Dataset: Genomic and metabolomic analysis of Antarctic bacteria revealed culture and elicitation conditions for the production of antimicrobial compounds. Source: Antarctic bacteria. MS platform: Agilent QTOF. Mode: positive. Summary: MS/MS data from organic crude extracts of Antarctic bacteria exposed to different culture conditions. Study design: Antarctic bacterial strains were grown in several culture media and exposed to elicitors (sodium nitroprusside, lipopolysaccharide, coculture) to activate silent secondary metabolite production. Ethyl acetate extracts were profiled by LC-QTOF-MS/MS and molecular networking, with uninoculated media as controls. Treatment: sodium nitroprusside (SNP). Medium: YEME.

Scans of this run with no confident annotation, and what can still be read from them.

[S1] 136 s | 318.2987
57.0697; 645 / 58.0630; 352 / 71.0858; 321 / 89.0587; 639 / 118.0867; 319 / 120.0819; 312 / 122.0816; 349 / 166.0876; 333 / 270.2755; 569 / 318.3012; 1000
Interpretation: Ion formula probably C18H40NO3+.
Ranked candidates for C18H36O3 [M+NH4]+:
  2-hydroxyoctadecanoate, CCCCCCCCCCCCCCCCC(O)C(=O)O, p=0.30
  none of these, p=0.70
Fragment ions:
  318.3012: C18H40NO3+ precursor
  270.2755: C17H36NO+ loss of CH4O2
  122.0816: C4H12NO3+
  118.0867: C5H12NO2+
  71.0858: C5H11+
  57.0697: C4H9+

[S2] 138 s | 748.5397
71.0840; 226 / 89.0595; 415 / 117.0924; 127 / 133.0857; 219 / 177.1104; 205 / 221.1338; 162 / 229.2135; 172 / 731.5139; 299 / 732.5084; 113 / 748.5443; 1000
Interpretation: Ion formula probably C36H78NO14+.
Fragment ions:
  748.5443: C36H78NO14+ precursor
  732.5084: C35H74NO14+ loss of CH4
  731.5139: C36H75O14+ loss of NH3
  229.2135: C14H29O2+
  221.1338: C17H17+
  177.1104: C8H17O4+
  133.0857: C6H13O3+
  89.0595: C4H9O2+
  71.0840: C5H11+

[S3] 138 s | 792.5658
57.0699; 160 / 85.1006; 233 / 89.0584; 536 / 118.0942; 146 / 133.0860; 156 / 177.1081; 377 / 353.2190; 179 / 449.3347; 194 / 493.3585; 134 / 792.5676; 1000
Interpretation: Ion formula probably C38H82NO15+.

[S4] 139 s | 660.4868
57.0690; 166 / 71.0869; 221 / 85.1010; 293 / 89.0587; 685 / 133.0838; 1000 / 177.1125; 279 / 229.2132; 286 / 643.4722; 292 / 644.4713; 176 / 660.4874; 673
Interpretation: Likely formula C32H66O12 ([M+NH4]+, ion C32H70NO12+). Likely class: Organooxygen compounds.
Ranked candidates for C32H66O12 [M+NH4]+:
  CCCCCCCCCCOCCOCCOCCOCCOCCOCCOCCOCCOCCOCCOCCO, p=0.38
  CCCCCCCCOCCCCOCCOCCOCCOCCOCCOCCOCCOCCOCCOCCO, p=0.07
  CC(C)CCCCCCCOCCOCCOCCOCCOCCOCCOCCOCCOCCOCCOCCO, p=0.03
  CCCCCCCCOCC(CC)OCCOCCOCCOCCOCCOCCOCCOCCOCCOCCO, p=0.03
  none of these, p=0.49
Fragment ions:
  660.4874: C32H70NO12+ precursor
  229.2132: C14H29O2+
  177.1125: C8H17O4+
  89.0587: C4H9O2+
  85.1010: C6H13+
  71.0869: C5H11+
  57.0690: C4H9+

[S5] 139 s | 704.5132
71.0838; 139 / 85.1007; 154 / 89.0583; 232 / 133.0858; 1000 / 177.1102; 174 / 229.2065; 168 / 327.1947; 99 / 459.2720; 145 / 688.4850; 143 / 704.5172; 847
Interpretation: Likely formula C34H70O13 ([M+NH4]+, ion C34H74NO13+). Likely class: Organooxygen compounds.
Ranked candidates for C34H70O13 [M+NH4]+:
  CCCCCCCCCCOCCOCCOCCOCCOCCOCCOCCOCCOCCOCCOCCOCCO, p=0.48
  none of these, p=0.52
Fragment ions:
  704.5172: C34H74NO13+ precursor
  688.4850: C33H70NO13+ loss of CH4
  327.1947: C21H27O3+
  177.1102: C8H17O4+
  133.0858: C6H13O3+
  89.0583: C4H9O2+
  85.1007: C6H13+
  71.0838: C5H11+

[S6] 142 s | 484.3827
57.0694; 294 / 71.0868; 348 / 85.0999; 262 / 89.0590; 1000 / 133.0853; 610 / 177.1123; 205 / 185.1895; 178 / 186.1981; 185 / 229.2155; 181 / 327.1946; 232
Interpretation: Tentatively CCCCCCCCCCOCCOCCOCCOCCOCCOCCOCCO or a related isomer (C24H50O8, [M+NH4]+). Likely class: Organooxygen compounds.
Ranked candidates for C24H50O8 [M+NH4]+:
  CCCCCCCCCCOCCOCCOCCOCCOCCOCCOCCO, p=0.64
  none of these, p=0.36
Fragment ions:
  229.2155: C14H29O2+
  185.1895: C12H25O+
  177.1123: C8H17O4+
  133.0853: C6H13O3+
  89.0590: C4H9O2+
  85.0999: C6H13+
  71.0868: C5H11+
  57.0694: C4H9+

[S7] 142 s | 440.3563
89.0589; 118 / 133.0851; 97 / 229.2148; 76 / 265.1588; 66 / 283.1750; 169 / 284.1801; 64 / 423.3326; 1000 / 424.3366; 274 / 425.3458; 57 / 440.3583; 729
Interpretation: Tentatively CCCCCCCCCCOCCOCCOCCOCCOCCOCCO or a related isomer (C22H46O7, [M+NH4]+). Likely class: Organooxygen compounds.
Ranked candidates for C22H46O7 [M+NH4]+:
  CCCCCCCCCCOCCOCCOCCOCCOCCOCCO, p=0.59
  CC(C)CCCCCCCOCCOCCOCCOCCOCCOCCO, p=0.05
  CCCCCC(CCC)COCCOCCOCCOCCOCCOCCO, p=0.03
  none of these, p=0.33
Fragment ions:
  440.3583: C22H50NO7+ precursor
  423.3326: C22H47O7+ loss of NH3
  283.1750: C12H27O7+
  229.2148: C14H29O2+
  133.0851: C6H13O3+
  89.0589: C4H9O2+

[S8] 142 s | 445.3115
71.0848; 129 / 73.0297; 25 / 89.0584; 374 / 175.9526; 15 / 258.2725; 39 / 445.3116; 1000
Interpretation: Likely formula C22H46O7 ([M+Na]+, ion C22H46NaO7+). Likely class: Organooxygen compounds. This ion alone may not settle the call.
Fragment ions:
  445.3116: C22H46NaO7+ precursor
  89.0584: C4H9O2+
  73.0297: C3H5O2+
  71.0848: C5H11+

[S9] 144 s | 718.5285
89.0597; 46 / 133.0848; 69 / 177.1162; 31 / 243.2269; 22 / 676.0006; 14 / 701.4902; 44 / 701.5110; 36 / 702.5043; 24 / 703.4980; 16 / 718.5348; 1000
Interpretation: Ion formula probably C35H76NO13+.

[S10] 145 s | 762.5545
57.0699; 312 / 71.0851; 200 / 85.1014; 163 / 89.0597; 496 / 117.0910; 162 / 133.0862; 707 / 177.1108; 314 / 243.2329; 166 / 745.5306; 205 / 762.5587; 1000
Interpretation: Ion formula probably C37H80NO14+. Likely class: Organooxygen compounds.
Fragment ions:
  762.5587: C37H80NO14+ precursor
  745.5306: C37H77O14+ loss of NH3
  243.2329: C15H31O2+
  177.1108: C8H17O4+
  133.0862: C6H13O3+
  117.0910: C6H13O2+
  89.0597: C4H9O2+
  85.1014: C6H13+
  71.0851: C5H11+
  57.0699: C4H9+

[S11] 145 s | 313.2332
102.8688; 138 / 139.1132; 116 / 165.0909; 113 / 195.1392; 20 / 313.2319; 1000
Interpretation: Composition C16H34NaO4+; not identified further. This ion alone may not settle the call.

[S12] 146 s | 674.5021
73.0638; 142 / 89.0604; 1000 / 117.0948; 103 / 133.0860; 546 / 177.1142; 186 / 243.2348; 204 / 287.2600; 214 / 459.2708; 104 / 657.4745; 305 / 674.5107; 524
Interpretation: Neutral losses: NH3 to 657.4745. Small ions: 89.0604 C4H9O2+. Commonly read as 89.0604 (polyethylene glycol unit), though other structures fit. Formula: undetermined. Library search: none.

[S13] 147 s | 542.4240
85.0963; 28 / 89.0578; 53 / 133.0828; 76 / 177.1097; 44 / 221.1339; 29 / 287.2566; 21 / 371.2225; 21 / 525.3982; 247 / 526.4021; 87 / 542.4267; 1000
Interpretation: Ion formula probably C27H60NO9+. A better scan would help confirm this.
Ranked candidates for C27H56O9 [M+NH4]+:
  CCCCCCCCCCCOCCOCCOCCOCCOCCOCCOCCOCCO, p=0.31
  CCCCCCCCCCCCOCOCCOCCOCCOCCOCCOCCOCCO, p=0.09
  none of these, p=0.60
Fragment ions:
  542.4267: C27H60NO9+ precursor
  525.3982: C27H57O9+ loss of NH3
  287.2566: C17H35O3+
  221.1339: C17H17+
  89.0578: C4H9O2+

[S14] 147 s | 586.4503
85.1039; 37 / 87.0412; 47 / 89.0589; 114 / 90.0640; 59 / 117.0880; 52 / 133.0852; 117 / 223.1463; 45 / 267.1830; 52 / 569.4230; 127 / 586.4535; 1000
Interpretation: Ion formula probably C29H64NO10+.
Fragment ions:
  586.4535: C29H64NO10+ precursor
  569.4230: C29H61O10+ loss of NH3
  223.1463: C17H19+
  133.0852: C6H13O3+
  89.0589: C4H9O2+

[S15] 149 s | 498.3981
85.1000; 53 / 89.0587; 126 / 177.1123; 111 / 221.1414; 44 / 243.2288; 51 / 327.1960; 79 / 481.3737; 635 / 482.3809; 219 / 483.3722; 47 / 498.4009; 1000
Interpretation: Tentatively CCCCCCCCCCCOCCOCCOCCOCCOCCOCCOCCO or a related isomer (C25H52O8, [M+NH4]+). Likely class: Organooxygen compounds.
Ranked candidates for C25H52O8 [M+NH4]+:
  CCCCCCCCCCCOCCOCCOCCOCCOCCOCCOCCO, p=0.63
  none of these, p=0.37
Fragment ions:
  498.4009: C25H56NO8+ precursor
  481.3737: C25H53O8+ loss of NH3
  243.2288: C15H31O2+
  177.1123: C8H17O4+
  89.0587: C4H9O2+
  85.1000: C6H13+

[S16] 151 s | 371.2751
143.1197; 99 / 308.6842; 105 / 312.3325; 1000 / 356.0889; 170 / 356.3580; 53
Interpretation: Composition C19H40NaO5+; not identified further. This ion alone may not settle the call.

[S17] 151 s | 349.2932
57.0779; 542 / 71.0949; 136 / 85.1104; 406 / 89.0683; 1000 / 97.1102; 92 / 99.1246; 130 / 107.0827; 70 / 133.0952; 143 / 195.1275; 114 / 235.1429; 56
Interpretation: Composition C19H41O5+; not identified further. A better scan would help confirm this. Much of the strong signal is not assigned to this ion.

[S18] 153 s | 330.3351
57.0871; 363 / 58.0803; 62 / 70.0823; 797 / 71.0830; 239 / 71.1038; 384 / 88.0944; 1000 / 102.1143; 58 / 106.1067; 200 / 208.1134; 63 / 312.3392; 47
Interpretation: Ion formula probably C20H44NO2+. Much of the strong signal is not assigned to this ion.

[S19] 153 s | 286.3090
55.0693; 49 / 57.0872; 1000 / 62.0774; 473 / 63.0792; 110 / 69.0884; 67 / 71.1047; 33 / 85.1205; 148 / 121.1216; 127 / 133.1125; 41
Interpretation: Ion formula probably C18H40NO+. A better scan would help confirm this. Much of the strong signal is not assigned to this ion.

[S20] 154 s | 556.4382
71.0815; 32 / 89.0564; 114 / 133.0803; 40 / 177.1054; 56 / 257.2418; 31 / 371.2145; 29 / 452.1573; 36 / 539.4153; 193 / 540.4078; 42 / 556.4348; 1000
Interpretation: Composition C28H62NO9+; not identified further. A better scan would help confirm this.

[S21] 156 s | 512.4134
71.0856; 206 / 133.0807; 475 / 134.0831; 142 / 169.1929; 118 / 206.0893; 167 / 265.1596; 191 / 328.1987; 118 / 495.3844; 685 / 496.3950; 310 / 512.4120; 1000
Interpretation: Ion formula probably C26H58NO8+. A better scan would help confirm this.

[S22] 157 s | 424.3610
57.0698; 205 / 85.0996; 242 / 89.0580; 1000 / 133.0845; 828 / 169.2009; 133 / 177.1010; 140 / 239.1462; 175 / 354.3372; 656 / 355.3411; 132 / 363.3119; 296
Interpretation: Tentatively Laureth-5, CCCCCCCCCCCCOCCOCCOCCOCCOCCO or a related isomer (C22H46O6, [M+NH4]+).
Ranked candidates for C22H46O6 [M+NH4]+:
  Laureth-5, CCCCCCCCCCCCOCCOCCOCCOCCOCCO, p=0.52
  none of these, p=0.48
Fragment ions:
  363.3119: C20H43O5+ loss of C2H7NO
  239.1462: C10H23O6+
  85.0996: C6H13+
  57.0698: C4H9+

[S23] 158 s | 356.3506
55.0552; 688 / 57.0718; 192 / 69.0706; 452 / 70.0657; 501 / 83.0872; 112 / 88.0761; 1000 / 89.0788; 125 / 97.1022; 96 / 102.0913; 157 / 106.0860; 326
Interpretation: [M+H]+ of C22H45NO2; probably n-oleyldiethanolamine, CCCCCCCCC=CCCCCCCCCN(CCO)CCO or a near isomer.
Ranked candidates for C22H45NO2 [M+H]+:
  n-oleyldiethanolamine, CCCCCCCCC=CCCCCCCCCN(CCO)CCO, p=0.70
  none of these, p=0.30
Fragment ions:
  106.0860: C4H12NO2+
  102.0913: C5H12NO+
  97.1022: C7H13+
  88.0761: C4H10NO+
  70.0657: C4H8N+
  69.0706: C5H9+
  55.0552: C4H7+

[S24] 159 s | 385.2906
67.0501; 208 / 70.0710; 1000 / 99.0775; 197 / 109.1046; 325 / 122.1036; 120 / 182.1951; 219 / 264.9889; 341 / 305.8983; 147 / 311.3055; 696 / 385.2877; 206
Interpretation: Ion formula probably C20H42NaO5+. This ion alone may not settle the call. Much of the strong signal is not assigned to this ion.

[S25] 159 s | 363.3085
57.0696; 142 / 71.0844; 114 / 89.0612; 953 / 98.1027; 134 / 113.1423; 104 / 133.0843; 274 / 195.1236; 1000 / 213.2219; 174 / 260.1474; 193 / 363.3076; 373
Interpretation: Tentatively 3,6,9,12-Tetraoxatetracosan-1-ol, CCCCCCCCCCCCOCCOCCOCCOCCO or a related isomer (C20H42O5, [M+H]+). Likely class: Organooxygen compounds. A better scan would help confirm this.
Ranked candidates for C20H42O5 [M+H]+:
  3,6,9,12-Tetraoxatetracosan-1-ol, CCCCCCCCCCCCOCCOCCOCCOCCO, p=0.46
  2-[2-[2-[2-(7-methylundecoxy)ethoxy]ethoxy]ethoxy]ethanol, CCCCC(C)CCCCCCOCCOCCOCCOCCO, p=0.03
  2-[2-[2-[2-(10-methylundecoxy)ethoxy]ethoxy]ethoxy]ethanol, CC(C)CCCCCCCCCOCCOCCOCCOCCO, p=0.03
  none of these, p=0.48
Fragment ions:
  363.3076: C20H43O5+ precursor
  213.2219: C14H29O+
  195.1236: C8H19O5+
  71.0844: C5H11+
  57.0696: C4H9+

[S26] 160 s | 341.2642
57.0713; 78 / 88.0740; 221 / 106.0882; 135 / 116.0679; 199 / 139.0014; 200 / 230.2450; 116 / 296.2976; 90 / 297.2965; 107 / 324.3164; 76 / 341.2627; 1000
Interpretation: Composition C18H38NaO4+; not identified further. This ion alone may not settle the call.

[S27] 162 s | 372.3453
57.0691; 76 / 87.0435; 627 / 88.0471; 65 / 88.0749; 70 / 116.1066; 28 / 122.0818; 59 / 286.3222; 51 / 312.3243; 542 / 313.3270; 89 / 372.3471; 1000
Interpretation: Ion formula probably C22H46NO3+.
Fragment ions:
  372.3471: C22H46NO3+ precursor
  312.3243: C20H42NO+ loss of C2H4O2
  122.0818: C4H12NO3+
  116.1066: C6H14NO+
  88.0749: C4H10NO+
  87.0435: C4H7O2+
  57.0691: C4H9+

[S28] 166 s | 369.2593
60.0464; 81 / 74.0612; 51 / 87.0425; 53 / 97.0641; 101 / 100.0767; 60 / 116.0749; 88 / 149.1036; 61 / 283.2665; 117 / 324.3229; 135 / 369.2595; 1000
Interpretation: Small ions: 100.0767 C5H10NO+, 87.0425 C4H7O2+, 74.0612 C3H8NO+. Formula: undetermined. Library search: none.

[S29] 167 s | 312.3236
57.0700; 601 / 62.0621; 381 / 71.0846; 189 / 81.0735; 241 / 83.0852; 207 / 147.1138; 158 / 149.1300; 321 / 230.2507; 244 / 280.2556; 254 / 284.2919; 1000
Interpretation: Neutral losses: C2H4 to 284.2919. Small ions: 83.0852 C6H11+, 71.0846 C5H11+, 57.0700 C4H9+. Formula: undetermined. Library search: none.

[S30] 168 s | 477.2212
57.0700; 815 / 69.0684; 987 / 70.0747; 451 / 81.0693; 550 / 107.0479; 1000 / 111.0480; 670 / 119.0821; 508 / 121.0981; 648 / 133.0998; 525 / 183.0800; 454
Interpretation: Small ions: 69.0684 C5H9+, 57.0700 C4H9+. Formula: undetermined. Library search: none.
